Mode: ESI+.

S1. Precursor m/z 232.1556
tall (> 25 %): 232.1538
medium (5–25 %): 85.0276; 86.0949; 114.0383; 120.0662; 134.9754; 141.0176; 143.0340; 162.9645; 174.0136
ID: The ion is C11H22NO4+. This scan alone may not settle the call. Retention 0.4 min.

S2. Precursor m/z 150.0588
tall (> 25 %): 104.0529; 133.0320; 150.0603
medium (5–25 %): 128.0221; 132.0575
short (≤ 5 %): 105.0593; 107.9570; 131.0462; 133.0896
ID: Likely Methionine, CSCCC(N)C(=O)O (C5H11NO2S, [M+H]+). Class: Carboxylic acids and derivatives. Retention 0.4 min.
Peak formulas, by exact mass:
- 104.0529 C4H10NS+ (CH2O2 lost)
- 133.0320 C5H9O2S+ (NH3 lost)
- 150.0603 C5H12NO2S+ (precursor)
Possible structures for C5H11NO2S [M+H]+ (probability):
- Methionine, CSCCC(N)C(=O)O: 0.86
- none of these: 0.14

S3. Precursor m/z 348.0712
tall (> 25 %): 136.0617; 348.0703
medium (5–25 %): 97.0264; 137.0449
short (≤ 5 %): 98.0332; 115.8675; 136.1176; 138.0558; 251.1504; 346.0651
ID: [M+H]+ of C10H14N5O7P; probably adenosine 5'-monophosphate, Nc1ncnc2c1ncn2C1OC(COP(=O)(O)O)C(O)C1O or a near isomer. Retention 0.4 min.
Possible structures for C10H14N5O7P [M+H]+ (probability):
- adenosine 5'-monophosphate, Nc1ncnc2c1ncn2C1OC(COP(=O)(O)O)C(O)C1O: 0.36
- 2'-Adenylic acid, Nc1ncnc2c1ncn2C1OC(CO)C(O)C1OP(=O)(O)O: 0.18
- 3'-AMP, Nc1ncnc2c1ncn2C1OC(CO)C(OP(=O)(O)O)C1O: 0.09
- Alpha-adenosine monophosphate, Nc1ncnc2ncn(C3OC(COP(=O)(O)O)C(O)C3O)c12: 0.05
- N=c1ncn(C2OC(COP(=O)(O)O)C(O)C2O)c2nc[nH]c12: 0.04
- none of these: 0.28

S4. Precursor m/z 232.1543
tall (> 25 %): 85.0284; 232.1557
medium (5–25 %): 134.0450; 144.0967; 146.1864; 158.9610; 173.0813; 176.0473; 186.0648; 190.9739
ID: The ion is C11H22NO4+. Retention 0.4 min.

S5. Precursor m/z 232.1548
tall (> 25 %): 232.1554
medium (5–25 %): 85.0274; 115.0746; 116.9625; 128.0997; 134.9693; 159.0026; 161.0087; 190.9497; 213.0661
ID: The ion is C11H22NO4+. This scan alone may not settle the call. Retention 0.5 min.

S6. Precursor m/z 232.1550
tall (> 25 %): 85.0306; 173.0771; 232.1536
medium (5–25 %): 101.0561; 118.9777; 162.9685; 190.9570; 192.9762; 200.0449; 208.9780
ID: Tentative composition C11H22NO4+. Much of the strong signal is not assigned to this ion. Retention 0.5 min.

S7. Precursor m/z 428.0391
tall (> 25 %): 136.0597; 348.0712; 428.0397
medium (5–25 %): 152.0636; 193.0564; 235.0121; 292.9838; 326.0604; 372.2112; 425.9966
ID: [M+H]+ of C10H15N5O10P2; a weak lead is Adenosine 5'-diphosphate, Nc1ncnc2c1ncn2C1OC(COP(=O)(O)OP(=O)(O)O)C(O)C1O or something close to it. Class: Purine nucleotides. Retention 0.5 min.
Peak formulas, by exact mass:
- 193.0564 C4H9N4O5+
- 235.0121 C6H8N2O6P+
- 348.0712 C10H15N5O7P+ (HPO3 lost)
- 428.0397 C10H16N5O10P2+ (precursor)
Possible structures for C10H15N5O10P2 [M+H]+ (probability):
- Adenosine 5'-diphosphate, Nc1ncnc2c1ncn2C1OC(COP(=O)(O)OP(=O)(O)O)C(O)C1O: 0.36
- Nc1ncnc2c1ncn2C1OC(CO)C(OP(=O)(O)OP(=O)(O)O)C1O: 0.06
- Adenosine 3',5'-diphosphate, Nc1ncnc2c1ncn2C1OC(COP(=O)(O)O)C(OP(=O)(O)O)C1O: 0.03
- none of these: 0.55

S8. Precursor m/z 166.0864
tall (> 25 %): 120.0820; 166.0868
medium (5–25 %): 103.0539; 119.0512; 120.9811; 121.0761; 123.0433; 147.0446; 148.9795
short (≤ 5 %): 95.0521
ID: Tentatively Phenylalanine, NC(Cc1ccccc1)C(=O)O (C9H11NO2, [M+H]+). This scan alone may not settle the call. Retention 0.5 min.
Peak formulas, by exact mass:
- 103.0539 C8H7+ (CH5NO2 lost)
- 120.0820 C8H10N+ (CH2O2 lost)
- 166.0868 C9H12NO2+ (precursor)
Possible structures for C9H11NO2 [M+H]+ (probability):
- Phenylalanine, NC(Cc1ccccc1)C(=O)O: 0.60
- none of these: 0.40

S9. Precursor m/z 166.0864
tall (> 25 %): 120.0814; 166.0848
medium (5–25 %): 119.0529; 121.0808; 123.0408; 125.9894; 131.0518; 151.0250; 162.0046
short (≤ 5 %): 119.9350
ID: Losses from the precursor: CH2O2 to 120.0814. Small ions: 120.0814 C8H10N+. Tentative formulas, best first: C9H12NO2+, score 0.31. Retention 0.6 min.

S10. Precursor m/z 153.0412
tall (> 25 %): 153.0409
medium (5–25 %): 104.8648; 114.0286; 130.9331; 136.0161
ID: Tentative composition C5H5N4O2+. Retention 0.6 min.

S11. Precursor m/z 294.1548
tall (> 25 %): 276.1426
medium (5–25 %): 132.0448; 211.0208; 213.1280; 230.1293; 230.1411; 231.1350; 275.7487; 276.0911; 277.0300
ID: The ion is C12H24NO7+. This scan alone may not settle the call. Much of the strong signal is not assigned to this ion. Retention 0.6 min.

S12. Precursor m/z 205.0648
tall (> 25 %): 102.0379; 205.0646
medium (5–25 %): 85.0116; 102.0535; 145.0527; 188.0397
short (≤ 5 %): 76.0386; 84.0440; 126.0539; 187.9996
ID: C7H13N2O3S+; most likely C7H12N2O3S as [M+H]+. No structure assigned. Class: Carboxylic acids and derivatives. This scan alone may not settle the call. Retention 0.6 min.
Peak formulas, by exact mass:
- 76.0386 C2H6NO2+
- 84.0440 C4H6NO+
- 85.0116 C4H5S+
- 102.0379 C4H8NS+
- 205.0646 C7H13N2O3S+ (precursor)
Possible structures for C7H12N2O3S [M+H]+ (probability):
- 2-[(2-methyl-1,3-thiazolidine-4-carbonyl)amino]acetic acid, CC1NC(C(=O)NCC(=O)O)CS1: 0.29
- none of these: 0.71

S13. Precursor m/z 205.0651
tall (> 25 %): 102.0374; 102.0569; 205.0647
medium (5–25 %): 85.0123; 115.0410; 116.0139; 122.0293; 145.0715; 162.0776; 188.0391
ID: C7H13N2O3S+; most likely C7H12N2O3S as [M+H]+. No structure assigned. Class: Carboxylic acids and derivatives. This scan alone may not settle the call. Retention 0.7 min.
Peak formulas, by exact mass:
- 102.0374 C4H8NS+
- 188.0391 C7H10NO3S+ (NH3 lost)
- 205.0647 C7H13N2O3S+ (precursor)
Possible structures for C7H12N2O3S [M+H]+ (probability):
- 2-[(2-methyl-1,3-thiazolidine-4-carbonyl)amino]acetic acid, CC1NC(C(=O)NCC(=O)O)CS1: 0.29
- none of these: 0.71

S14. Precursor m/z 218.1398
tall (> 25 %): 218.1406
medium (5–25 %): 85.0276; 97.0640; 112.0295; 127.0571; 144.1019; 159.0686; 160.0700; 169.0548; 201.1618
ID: The ion is C10H20NO4+. Retention 0.7 min.

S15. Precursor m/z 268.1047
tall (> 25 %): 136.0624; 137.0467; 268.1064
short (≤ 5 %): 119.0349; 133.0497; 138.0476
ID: Likely Adenosine, Nc1ncnc2c1ncn2C1OC(CO)C(O)C1O (C10H13N5O4, [M+H]+). Class: Purine nucleosides. Retention 0.7 min.
Peak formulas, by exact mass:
- 136.0624 C5H6N5+ protonated adenine
- 137.0467 C5H5N4O+
- 268.1064 C10H14N5O4+ (precursor)
Possible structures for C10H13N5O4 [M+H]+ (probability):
- Adenosine, Nc1ncnc2c1ncn2C1OC(CO)C(O)C1O: 0.81
- none of these: 0.19

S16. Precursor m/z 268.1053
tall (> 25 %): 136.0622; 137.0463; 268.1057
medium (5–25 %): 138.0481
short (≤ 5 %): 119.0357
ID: Likely Adenosine, Nc1ncnc2c1ncn2C1OC(CO)C(O)C1O (C10H13N5O4, [M+H]+). Class: Purine nucleosides. Retention 0.7 min.
Peak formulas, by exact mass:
- 136.0622 C5H6N5+ protonated adenine
- 137.0463 C5H5N4O+
- 268.1057 C10H14N5O4+ (precursor)
Possible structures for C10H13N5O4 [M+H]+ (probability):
- Adenosine, Nc1ncnc2c1ncn2C1OC(CO)C(O)C1O: 0.81
- none of these: 0.19

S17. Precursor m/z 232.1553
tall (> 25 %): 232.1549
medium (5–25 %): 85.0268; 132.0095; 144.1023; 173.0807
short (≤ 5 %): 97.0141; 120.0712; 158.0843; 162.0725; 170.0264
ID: The ion is C11H22NO4+. Retention 0.7 min.

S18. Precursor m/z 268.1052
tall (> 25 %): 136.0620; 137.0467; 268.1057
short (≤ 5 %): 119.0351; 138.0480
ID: Likely Adenosine, Nc1ncnc2c1ncn2C1OC(CO)C(O)C1O (C10H13N5O4, [M+H]+). Class: Purine nucleosides. Retention 0.7 min.
Peak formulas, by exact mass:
- 136.0620 C5H6N5+ protonated adenine
- 137.0467 C5H5N4O+
- 268.1057 C10H14N5O4+ (precursor)
Possible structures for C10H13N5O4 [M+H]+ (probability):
- Adenosine, Nc1ncnc2c1ncn2C1OC(CO)C(O)C1O: 0.82
- none of these: 0.18

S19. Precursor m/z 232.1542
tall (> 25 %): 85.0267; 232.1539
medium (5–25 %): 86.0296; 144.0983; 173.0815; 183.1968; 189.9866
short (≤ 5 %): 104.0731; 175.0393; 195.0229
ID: The ion is C11H22NO4+. Retention 0.7 min.

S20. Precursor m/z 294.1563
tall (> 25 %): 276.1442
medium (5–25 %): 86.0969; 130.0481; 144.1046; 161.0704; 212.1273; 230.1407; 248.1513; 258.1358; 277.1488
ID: Tentative composition C12H24NO7+. Retention 0.7 min.
Peak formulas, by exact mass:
- 86.0969 C5H12N+
- 230.1407 C11H20NO4+ (CH2O2 + H2O lost)
- 248.1513 C11H22NO5+ (CH2O2 lost)
- 258.1358 C12H20NO5+ (2 H2O lost)
- 276.1442 C12H22NO6+ (H2O lost)

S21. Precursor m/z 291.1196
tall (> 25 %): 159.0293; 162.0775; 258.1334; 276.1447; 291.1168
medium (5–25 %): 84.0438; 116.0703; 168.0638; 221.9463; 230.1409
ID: Losses from the precursor: C5H7NO3 to 162.0775. Small ions: 116.0703 C5H10NO2+, 84.0438 C4H6NO+. Retention 0.7 min.

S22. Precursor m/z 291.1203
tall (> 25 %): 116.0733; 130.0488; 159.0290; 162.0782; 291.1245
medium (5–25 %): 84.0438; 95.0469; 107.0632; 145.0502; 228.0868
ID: Losses from the precursor: C5H7NO3 to 162.0782. Small ions: 84.0438 C4H6NO+. Retention 0.7 min.

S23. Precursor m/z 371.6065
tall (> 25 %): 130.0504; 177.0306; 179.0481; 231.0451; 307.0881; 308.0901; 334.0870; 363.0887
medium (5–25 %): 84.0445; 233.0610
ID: Small ions: 130.0504 C5H8NO3+, 84.0445 C4H6NO+. Retention 0.7 min.

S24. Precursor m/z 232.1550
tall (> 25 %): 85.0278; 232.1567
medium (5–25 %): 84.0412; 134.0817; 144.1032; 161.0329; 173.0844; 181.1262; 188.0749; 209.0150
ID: Tentative composition C11H22NO4+. Retention 0.8 min.

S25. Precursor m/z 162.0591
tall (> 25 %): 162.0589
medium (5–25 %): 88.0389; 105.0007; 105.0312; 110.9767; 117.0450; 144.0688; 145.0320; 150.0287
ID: C6H12NO2S+; most likely C6H11NO2S as [M+H]+. No structure assigned. Retention 0.8 min.

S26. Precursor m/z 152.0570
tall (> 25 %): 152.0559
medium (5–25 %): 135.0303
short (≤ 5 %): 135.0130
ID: Tentative composition C5H6N5O+. This scan alone may not settle the call. Retention 0.8 min.
Peak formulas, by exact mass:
- 135.0303 C5H3N4O+ (NH3 lost)
- 152.0559 C5H6N5O+ (precursor)

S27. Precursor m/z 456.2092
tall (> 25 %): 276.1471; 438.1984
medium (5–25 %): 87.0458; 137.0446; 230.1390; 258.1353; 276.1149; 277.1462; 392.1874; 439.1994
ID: Losses from the precursor: H2O to 438.1984, C6H12O6 to 276.1471. Retention 0.8 min.

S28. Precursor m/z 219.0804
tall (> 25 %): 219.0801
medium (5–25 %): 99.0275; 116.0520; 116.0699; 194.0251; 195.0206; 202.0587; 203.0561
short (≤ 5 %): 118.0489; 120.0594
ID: Tentative composition C8H15N2O3S+. This scan alone may not settle the call. Retention 0.8 min.

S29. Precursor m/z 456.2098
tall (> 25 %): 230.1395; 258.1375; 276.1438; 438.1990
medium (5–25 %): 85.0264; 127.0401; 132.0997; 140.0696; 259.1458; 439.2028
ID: Losses from the precursor: H2O to 438.1990. Small ions: 127.0401 C6H7O3+. Retention 0.8 min.

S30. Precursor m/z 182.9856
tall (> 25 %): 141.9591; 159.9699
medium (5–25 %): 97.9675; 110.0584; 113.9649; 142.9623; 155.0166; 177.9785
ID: Likely inorganic or metal-containing ion. Retention 0.8 min.

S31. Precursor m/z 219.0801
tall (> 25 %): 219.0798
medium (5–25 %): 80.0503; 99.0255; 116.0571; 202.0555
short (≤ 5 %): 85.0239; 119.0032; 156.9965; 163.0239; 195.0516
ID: Tentative composition C8H15N2O3S+. This scan alone may not settle the call. Retention 0.8 min.

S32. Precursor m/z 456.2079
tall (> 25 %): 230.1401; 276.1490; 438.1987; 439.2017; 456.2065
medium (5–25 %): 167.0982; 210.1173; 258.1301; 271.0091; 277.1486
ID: C18H34NO12+; most likely C18H33NO12 as [M+H]+. No structure assigned. This scan alone may not settle the call. Retention 0.8 min.
Peak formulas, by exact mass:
- 230.1401 C11H20NO4+
- 438.1987 C18H32NO11+ (H2O lost)
- 456.2065 C18H34NO12+ (precursor)
Possible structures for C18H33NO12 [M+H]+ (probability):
- CC(C)CC(NCC1(O)OCC(O)C(OC2OC(CO)C(O)C(O)C2O)C1O)C(=O)O: 0.26
- CC(C)CC(NCC1(O)OC(CO)C(OC2OC(CO)C(O)C(O)C2O)C1O)C(=O)O: 0.16
- none of these: 0.58

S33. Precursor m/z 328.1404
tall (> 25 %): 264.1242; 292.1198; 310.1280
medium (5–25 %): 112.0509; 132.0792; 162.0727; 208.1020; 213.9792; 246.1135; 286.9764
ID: Tentative composition C15H22NO7+. Retention 0.9 min.
Peak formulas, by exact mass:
- 246.1135 C14H16NO3+ (CH6O4 lost)
- 264.1242 C14H18NO4+ (CH2O2 + H2O lost)
- 292.1198 C15H18NO5+ (2 H2O lost)
- 310.1280 C15H20NO6+ (H2O lost)

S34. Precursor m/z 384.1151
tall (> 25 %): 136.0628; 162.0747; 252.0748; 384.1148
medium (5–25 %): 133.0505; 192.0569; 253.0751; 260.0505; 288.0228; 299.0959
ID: Likely S-N6-succinyladenosine, O=C(O)CC(Nc1ncnc2c1ncn2C1OC(CO)C(O)C1O)C(=O)O (C14H17N5O8, [M+H]+). Class: Purine nucleosides. Retention 0.9 min.
Peak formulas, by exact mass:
- 136.0628 C5H6N5+ protonated adenine
- 288.0228 C7H6N5O8+ (C7H12 lost)
- 384.1148 C14H18N5O8+ (precursor)
Possible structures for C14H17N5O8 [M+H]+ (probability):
- S-N6-succinyladenosine, O=C(O)CC(Nc1ncnc2c1ncn2C1OC(CO)C(O)C1O)C(=O)O: 0.87
- none of these: 0.13

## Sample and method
Organism: Mus musculus
Acquired on: Bruker impact HD (Q-TOF)
Preparation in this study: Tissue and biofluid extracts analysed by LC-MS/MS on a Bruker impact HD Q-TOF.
Sample metadata: treatment: poly(I:C) (maternal immune stimulation); time: embryonic day 17.5; material: fetal liver
Study: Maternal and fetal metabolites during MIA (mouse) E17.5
